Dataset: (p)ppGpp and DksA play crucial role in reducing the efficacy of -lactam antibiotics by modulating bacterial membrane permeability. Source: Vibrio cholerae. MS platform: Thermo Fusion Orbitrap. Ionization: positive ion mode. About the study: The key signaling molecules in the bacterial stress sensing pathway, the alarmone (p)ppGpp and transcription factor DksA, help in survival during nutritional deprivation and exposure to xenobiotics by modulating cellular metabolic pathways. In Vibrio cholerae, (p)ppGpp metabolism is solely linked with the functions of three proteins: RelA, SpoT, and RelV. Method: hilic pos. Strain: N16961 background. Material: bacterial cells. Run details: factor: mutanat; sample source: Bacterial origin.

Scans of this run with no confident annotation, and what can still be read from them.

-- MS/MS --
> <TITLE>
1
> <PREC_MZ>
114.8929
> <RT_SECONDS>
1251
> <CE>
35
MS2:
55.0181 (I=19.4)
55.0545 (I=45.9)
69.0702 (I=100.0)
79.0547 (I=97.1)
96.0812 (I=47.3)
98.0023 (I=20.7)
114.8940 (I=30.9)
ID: Unassigned. The spectrum may be mixed.

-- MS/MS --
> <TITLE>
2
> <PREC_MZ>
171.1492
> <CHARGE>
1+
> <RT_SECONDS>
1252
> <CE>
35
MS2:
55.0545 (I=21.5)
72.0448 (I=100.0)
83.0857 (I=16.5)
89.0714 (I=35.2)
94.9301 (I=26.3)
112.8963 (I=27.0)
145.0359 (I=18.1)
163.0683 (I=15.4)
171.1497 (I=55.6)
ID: Main product ions: 89.0714 C3H9N2O+, 72.0448 C3H6NO+. Tentatively 3-Cyclohexyl-1,1-dimethylurea, CN(C)C(=O)NC1CCCCC1 (C9H18N2O, [M+H]+).
Candidates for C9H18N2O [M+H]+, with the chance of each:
- 60% 3-Cyclohexyl-1,1-dimethylurea, CN(C)C(=O)NC1CCCCC1
- 5% N,N,4,4,6-pentamethyl-5,6-dihydro-1,3-oxazin-2-amine, CC1CC(C)(C)N=C(N(C)C)O1
- 35% other

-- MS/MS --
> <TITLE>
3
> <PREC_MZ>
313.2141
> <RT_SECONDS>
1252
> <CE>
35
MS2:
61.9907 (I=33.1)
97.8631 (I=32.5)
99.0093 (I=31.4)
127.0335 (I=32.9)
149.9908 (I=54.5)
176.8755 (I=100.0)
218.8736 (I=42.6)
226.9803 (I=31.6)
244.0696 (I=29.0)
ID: Composition C16H34KO3+; not identified further. This ion alone may not settle the call. Much of the strong signal is not assigned to this ion.

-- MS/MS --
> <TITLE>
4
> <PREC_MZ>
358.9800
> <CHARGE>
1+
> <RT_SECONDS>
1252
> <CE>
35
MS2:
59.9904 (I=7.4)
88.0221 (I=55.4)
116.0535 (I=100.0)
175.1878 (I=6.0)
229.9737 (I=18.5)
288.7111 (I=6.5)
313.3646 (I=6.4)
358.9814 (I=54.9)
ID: Likely aluminium adduct ion: AlC15H8O7S+.

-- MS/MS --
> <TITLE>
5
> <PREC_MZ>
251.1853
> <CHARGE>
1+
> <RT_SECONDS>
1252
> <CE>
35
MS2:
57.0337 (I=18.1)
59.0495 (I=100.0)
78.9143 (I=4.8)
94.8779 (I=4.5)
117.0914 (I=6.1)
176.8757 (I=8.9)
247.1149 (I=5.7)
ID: Tentatively Tetrapropylene glycol, CC(O)COC(C)COC(C)COC(C)CO (C12H26O5, [M+H]+). Class: Organooxygen compounds.
Candidates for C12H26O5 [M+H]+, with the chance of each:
- 53% Tetrapropylene glycol, CC(O)COC(C)COC(C)COC(C)CO
- 6% CC(O)COC(C)COCC(C)OCC(C)O
- 5% 1-[2-[2-(2-hydroxypropoxy)propoxy]propoxy]propan-2-ol, CC(O)COCC(C)OCC(C)OCC(C)O
- 5% CC(O)COCC(C)OC(C)COCC(C)O
- 5% 3-[3-[3-(3-hydroxypropoxy)propoxy]propoxy]propan-1-ol, OCCCOCCCOCCCOCCCO
- 26% other

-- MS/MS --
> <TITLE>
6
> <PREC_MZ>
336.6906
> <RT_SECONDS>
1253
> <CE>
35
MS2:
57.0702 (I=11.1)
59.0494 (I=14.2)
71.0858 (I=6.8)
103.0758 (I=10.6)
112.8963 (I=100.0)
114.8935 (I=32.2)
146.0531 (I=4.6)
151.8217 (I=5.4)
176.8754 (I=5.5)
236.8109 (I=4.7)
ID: Likely inorganic or metal-containing ion.

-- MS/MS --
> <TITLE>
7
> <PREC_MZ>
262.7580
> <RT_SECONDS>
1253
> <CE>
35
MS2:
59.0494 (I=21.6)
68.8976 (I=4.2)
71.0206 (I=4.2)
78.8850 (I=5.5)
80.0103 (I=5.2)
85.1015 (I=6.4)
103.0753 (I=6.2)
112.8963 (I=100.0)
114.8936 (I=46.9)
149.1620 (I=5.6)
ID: Likely inorganic or metal-containing ion. This scan alone may not settle the call. The spectrum may be mixed.

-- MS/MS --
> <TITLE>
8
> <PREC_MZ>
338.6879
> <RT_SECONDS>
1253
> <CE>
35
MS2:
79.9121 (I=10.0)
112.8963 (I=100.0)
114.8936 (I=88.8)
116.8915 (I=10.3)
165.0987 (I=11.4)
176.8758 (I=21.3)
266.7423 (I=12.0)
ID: Likely inorganic or metal-containing ion. This scan alone may not settle the call.

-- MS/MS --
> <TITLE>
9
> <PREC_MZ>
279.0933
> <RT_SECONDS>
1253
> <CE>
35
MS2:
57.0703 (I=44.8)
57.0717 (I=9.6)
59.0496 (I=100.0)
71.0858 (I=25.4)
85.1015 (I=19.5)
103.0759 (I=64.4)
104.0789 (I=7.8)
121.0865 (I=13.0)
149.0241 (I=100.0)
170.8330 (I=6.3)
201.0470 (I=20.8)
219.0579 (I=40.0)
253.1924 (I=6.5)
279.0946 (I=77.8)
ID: Tentative composition C18H16OP+. The spectrum may be mixed.

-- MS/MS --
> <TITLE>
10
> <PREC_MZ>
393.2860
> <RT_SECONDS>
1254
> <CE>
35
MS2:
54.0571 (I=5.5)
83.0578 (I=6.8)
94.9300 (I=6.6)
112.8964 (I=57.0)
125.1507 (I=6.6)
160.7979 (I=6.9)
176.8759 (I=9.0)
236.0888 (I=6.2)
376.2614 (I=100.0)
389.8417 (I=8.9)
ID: Tentatively CC(C)(C)C(=O)Nc1cc(NC(=O)C(C)(C)C)cc(NC(=O)C(C)(C)C)c1 (C21H33N3O3, [M+NH4]+). This scan alone may not settle the call.
Candidates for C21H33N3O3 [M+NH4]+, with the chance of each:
- 56% CC(C)(C)C(=O)Nc1cc(NC(=O)C(C)(C)C)cc(NC(=O)C(C)(C)C)c1
- 44% other

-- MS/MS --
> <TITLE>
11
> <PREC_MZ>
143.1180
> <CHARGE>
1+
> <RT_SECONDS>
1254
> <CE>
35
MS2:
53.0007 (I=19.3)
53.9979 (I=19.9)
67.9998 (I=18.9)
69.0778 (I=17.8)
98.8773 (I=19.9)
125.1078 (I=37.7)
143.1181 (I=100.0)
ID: Composition C7H15N2O+; not identified further.

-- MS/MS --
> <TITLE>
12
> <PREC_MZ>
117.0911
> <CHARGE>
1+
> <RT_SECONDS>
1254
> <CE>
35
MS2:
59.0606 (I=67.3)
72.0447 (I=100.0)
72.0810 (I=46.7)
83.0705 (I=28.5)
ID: C6H13O2+; most likely C6H12O2 as [M+H]+. No structure assigned. Much of the strong signal is not assigned to this ion.

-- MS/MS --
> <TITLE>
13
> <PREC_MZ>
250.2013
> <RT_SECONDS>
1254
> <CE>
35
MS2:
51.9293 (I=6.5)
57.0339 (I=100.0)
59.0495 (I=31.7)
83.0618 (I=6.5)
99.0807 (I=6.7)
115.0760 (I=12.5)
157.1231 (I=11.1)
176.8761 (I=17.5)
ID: Peaks explained: 157.1231 C9H17O2+, 115.0760 C6H11O2+, 99.0807 C6H11O+, 59.0495 C3H7O+, 57.0339 C3H5O+. Tentative composition C12H28NO4+.
Candidates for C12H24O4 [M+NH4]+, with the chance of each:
- 31% C=CCOCC(C)OCC(C)OCC(C)O
- 5% 2-[2-(2-prop-2-enoxypropoxy)propoxy]propan-1-ol, C=CCOC(C)COC(C)COC(C)CO
- 64% other

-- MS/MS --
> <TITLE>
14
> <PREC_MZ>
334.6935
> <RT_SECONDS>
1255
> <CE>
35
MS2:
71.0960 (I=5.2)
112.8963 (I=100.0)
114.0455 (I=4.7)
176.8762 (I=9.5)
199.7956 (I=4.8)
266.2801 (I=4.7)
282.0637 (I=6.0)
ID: Likely inorganic or metal-containing ion.

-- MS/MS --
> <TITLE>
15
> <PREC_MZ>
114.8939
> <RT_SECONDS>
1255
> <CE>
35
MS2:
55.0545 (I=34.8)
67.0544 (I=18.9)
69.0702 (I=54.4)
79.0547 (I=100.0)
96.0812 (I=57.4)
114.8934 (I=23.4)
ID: No annotation.

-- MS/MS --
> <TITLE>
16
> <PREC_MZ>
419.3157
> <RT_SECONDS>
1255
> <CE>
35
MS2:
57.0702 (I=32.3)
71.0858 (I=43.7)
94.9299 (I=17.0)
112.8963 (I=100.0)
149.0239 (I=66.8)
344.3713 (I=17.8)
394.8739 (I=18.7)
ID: Composition C26H43O4+; not identified further. This scan alone may not settle the call. Much of the strong signal is not assigned to this ion.

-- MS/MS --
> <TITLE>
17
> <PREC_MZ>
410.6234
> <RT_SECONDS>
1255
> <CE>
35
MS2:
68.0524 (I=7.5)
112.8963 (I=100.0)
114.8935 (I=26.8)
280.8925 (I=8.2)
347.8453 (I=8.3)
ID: Likely inorganic or metal-containing ion.

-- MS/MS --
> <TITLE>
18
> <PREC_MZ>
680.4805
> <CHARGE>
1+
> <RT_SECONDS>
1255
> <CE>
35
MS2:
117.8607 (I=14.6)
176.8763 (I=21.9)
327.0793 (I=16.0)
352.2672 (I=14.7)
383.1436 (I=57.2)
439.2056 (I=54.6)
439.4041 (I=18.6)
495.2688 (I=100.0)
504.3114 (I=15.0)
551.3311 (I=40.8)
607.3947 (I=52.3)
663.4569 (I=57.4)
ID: Fragments: 663.4569 C42H64O4P+, 607.3947 C38H56O4P+, 551.3311 C34H48O4P+, 495.2688 C30H40O4P+, 439.2056 C26H32O4P+, 383.1436 C22H24O4P+. [M+NH4]+ of C42H63O4P, probably Tris(2,4-di-tert-butylphenyl)phosphate, CC(C)(C)c1ccc(OP(=O)(Oc2ccc(C(C)(C)C)cc2C(C)(C)C)Oc2ccc(C(C)(C)C)cc2C(C)(C)C)c(C(C)(C)C)c1. Class: Organic phosphoric acids and derivatives.
Candidates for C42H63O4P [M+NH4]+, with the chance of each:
- 82% Tris(2,4-di-tert-butylphenyl)phosphate, CC(C)(C)c1ccc(OP(=O)(Oc2ccc(C(C)(C)C)cc2C(C)(C)C)Oc2ccc(C(C)(C)C)cc2C(C)(C)C)c(C(C)(C)C)c1
- 18% other

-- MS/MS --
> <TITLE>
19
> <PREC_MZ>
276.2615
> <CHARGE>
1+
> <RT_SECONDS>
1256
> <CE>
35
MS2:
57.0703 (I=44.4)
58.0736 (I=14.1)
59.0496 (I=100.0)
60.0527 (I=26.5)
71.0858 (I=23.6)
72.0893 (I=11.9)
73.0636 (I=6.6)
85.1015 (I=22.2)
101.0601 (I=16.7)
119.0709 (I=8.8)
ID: C16H35O3+; most likely C16H34O3 as [M+H]+. No structure assigned. What was isolated is the M+1 isotope of that ion.

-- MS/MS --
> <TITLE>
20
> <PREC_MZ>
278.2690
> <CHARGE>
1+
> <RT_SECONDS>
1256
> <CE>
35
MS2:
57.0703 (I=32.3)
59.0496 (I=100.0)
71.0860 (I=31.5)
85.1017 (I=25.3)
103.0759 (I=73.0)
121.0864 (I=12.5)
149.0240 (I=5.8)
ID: Tentatively 1-[2-(2-methoxyethoxy)ethoxy]decane, CCCCCCCCCCOCCOCCOC or a related isomer (C15H32O3, [M+NH4]+).
Candidates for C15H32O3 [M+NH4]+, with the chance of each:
- 52% 1-[2-(2-methoxyethoxy)ethoxy]decane, CCCCCCCCCCOCCOCCOC
- 4% 2-(1-decoxypropan-2-yloxy)ethanol, CCCCCCCCCCOCC(C)OCCO
- 44% other

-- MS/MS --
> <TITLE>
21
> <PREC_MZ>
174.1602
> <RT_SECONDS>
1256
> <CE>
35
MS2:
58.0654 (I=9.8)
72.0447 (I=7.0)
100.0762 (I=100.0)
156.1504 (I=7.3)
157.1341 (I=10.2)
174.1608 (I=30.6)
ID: Tentatively N-[3-(3-aminopropylamino)propyl]acetamide, CC(=O)NCCCNCCCN (C8H19N3O, [M+H]+). Class: Carboxylic acids and derivatives.
Candidates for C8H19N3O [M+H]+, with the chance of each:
- 52% N-[3-(3-aminopropylamino)propyl]acetamide, CC(=O)NCCCNCCCN
- 48% other

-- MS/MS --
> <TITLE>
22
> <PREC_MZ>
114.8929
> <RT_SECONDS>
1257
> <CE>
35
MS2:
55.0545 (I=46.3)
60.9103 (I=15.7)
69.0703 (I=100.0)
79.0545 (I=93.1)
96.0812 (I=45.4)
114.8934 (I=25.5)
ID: Unknown. The spectrum may be mixed.

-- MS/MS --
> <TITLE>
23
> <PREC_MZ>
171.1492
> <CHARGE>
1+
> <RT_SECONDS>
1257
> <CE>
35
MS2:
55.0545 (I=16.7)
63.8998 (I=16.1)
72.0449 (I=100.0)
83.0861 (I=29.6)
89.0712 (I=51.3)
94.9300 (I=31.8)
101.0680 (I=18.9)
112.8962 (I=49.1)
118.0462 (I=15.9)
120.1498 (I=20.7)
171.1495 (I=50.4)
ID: Assigned ions: 89.0712 C3H9N2O+, 83.0861 C6H11+, 72.0449 C3H6NO+. Tentatively 3-Cyclohexyl-1,1-dimethylurea, CN(C)C(=O)NC1CCCCC1 (C9H18N2O, [M+H]+).
Candidates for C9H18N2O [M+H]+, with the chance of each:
- 59% 3-Cyclohexyl-1,1-dimethylurea, CN(C)C(=O)NC1CCCCC1
- 5% N,N,4,4,6-pentamethyl-5,6-dihydro-1,3-oxazin-2-amine, CC1CC(C)(C)N=C(N(C)C)O1
- 36% other

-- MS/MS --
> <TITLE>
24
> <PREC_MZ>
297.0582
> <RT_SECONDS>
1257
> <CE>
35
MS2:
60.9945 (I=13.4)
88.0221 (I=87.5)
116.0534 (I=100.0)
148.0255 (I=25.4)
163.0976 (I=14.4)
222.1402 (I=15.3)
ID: Assigned ions: 163.0976 C7H15O4+, 116.0534 C5H10NS+, 88.0221 C3H6NS+. Tentative composition C9H17N2O5S2+.

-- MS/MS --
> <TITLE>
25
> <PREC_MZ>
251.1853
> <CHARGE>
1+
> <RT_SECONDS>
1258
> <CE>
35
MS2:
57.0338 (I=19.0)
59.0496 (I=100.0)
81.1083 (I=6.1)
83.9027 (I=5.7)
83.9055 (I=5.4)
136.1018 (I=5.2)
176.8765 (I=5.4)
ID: Main product ions: 59.0496 C3H7O+, 57.0338 C3H5O+. Tentatively Tetrapropylene glycol, CC(O)COC(C)COC(C)COC(C)CO (C12H26O5, [M+H]+). Class: Organooxygen compounds.
Candidates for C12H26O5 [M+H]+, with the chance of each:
- 52% Tetrapropylene glycol, CC(O)COC(C)COC(C)COC(C)CO
- 6% CC(O)COC(C)COCC(C)OCC(C)O
- 5% 1-[2-[2-(2-hydroxypropoxy)propoxy]propoxy]propan-2-ol, CC(O)COCC(C)OCC(C)OCC(C)O
- 5% CC(O)COCC(C)OC(C)COCC(C)O
- 5% 3-[3-[3-(3-hydroxypropoxy)propoxy]propoxy]propan-1-ol, OCCCOCCCOCCCOCCCO
- 27% other

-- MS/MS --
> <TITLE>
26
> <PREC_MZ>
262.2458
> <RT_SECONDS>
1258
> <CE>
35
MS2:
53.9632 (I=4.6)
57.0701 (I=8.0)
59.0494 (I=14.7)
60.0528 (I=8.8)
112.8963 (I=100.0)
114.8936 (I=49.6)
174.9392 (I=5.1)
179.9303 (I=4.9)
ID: Composition C15H33O3+; not identified further. What was isolated is the M+1 isotope of that ion. The spectrum may be mixed.

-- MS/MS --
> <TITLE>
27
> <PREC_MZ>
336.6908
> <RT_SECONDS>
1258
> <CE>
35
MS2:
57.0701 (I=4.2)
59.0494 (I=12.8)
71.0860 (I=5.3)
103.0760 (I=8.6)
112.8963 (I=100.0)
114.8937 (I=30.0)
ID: Likely inorganic or metal-containing ion.

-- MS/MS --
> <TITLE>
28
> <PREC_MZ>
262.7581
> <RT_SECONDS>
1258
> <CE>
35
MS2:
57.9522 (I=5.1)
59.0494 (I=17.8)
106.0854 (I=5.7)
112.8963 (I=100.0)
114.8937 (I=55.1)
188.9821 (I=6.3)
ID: Likely inorganic or metal-containing ion. This scan alone may not settle the call. The spectrum may be mixed.

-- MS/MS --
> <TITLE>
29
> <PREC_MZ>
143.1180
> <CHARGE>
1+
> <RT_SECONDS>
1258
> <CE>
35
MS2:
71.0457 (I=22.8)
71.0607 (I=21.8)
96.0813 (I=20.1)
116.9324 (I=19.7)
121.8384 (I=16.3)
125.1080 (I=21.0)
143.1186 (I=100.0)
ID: Assigned ions: 125.1080 C7H13N2+, 71.0607 C3H7N2+. Tentative composition C7H15N2O+.
Candidates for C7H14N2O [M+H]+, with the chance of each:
- 12% OC1CNC2CNCC2C1 (in silico)
- 4% 1,2-diazabicyclo[3.3.1]nonan-9-ol, OC1C2CCCN1NCC2
- 84% other
